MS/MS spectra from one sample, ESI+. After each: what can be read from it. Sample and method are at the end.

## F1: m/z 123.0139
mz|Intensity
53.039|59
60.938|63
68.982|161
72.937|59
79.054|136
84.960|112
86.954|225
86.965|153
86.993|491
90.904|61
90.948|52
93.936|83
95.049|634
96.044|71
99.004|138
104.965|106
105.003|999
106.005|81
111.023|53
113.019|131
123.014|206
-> Losses from the precursor: H2O to 105.003, 2 H2O to 86.993, 3 H2O to 68.982. No confident formula. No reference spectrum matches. It comes off at 0.5 min.

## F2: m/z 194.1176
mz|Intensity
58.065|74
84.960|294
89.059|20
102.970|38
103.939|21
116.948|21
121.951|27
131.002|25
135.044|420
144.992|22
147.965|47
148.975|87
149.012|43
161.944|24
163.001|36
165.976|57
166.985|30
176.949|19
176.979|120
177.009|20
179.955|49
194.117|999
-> Likely formula C11H15NO2 ([M+H]+, ion C11H16NO2+). It comes off at 0.4 min.

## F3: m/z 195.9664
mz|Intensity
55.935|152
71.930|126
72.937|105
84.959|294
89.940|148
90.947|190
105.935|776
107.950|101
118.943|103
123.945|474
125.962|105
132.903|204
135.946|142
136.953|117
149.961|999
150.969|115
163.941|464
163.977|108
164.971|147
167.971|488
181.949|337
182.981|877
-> Reads as inorganic or metal-containing ion. It comes off at 0.5 min.

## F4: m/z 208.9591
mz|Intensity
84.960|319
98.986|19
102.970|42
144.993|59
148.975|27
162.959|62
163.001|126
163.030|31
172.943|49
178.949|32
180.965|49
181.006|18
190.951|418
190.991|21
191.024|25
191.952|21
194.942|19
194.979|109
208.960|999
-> Reads as inorganic or metal-containing ion. It comes off at 0.5 min.

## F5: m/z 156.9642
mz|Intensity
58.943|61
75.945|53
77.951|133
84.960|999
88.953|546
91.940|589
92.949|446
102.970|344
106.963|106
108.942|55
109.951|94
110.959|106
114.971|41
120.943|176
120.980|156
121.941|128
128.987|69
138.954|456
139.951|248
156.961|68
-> Reads as inorganic or metal-containing ion. It comes off at 0.5 min.

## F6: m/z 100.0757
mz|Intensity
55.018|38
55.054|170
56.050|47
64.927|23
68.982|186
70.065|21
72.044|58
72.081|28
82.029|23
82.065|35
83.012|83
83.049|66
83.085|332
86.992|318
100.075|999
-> The ion is C5H10NO+. It comes off at 0.5 min.

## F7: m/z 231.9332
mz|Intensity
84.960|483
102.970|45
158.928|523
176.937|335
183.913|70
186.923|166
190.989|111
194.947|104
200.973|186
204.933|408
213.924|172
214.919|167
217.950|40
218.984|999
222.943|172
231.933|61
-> Reads as inorganic or metal-containing ion. It comes off at 0.5 min.

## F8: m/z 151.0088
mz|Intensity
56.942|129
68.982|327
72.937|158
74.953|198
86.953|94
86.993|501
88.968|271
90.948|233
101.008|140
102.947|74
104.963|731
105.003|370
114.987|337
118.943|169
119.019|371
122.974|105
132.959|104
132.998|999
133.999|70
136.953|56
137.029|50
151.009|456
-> Reads as magnesium adduct ion (MgC2H7O6+). It comes off at 0.5 min.

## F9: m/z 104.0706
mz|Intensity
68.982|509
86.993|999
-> Ion formula probably C4H10NO2+. Much of the strong signal is not assigned to this ion. It comes off at 0.5 min.

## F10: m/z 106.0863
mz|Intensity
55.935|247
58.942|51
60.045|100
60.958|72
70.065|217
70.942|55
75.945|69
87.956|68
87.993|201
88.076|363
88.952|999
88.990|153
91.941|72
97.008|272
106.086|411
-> The ion is C4H12NO2+. Much of the strong signal is not assigned to this ion. It comes off at 0.4 min.

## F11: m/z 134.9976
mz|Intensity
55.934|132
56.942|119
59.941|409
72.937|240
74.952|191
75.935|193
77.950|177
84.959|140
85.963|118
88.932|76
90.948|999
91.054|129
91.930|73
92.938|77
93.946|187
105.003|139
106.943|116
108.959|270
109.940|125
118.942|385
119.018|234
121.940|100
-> Reads as inorganic or metal-containing ion. It comes off at 0.5 min.

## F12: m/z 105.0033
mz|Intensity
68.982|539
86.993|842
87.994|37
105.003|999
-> Reads as magnesium adduct ion (MgCH5O4+). A better scan would help confirm this. It comes off at 0.5 min.

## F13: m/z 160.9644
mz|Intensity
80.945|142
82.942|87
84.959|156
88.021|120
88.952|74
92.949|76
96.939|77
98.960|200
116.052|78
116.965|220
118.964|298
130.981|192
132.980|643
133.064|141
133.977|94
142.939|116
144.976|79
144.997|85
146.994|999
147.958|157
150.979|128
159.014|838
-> Reads as inorganic or metal-containing ion. It comes off at 0.4 min.

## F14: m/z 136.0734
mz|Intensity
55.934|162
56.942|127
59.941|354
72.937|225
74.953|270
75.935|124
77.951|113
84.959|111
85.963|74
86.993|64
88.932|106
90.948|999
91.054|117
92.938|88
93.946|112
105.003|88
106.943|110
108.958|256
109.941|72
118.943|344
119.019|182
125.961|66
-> Reads as inorganic or metal-containing ion. It comes off at 0.5 min.

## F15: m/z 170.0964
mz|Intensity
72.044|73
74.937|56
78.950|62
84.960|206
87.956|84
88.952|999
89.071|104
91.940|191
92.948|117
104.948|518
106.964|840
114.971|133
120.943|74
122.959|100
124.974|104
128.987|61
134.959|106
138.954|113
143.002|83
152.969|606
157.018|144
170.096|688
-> Ion formula probably C12H12N+. Much of the strong signal is not assigned to this ion. It comes off at 0.5 min.

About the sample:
Organism or sample type: Mus musculus
Instrument: Q Exactive HF
Sample: material: pancreatic islets
Study: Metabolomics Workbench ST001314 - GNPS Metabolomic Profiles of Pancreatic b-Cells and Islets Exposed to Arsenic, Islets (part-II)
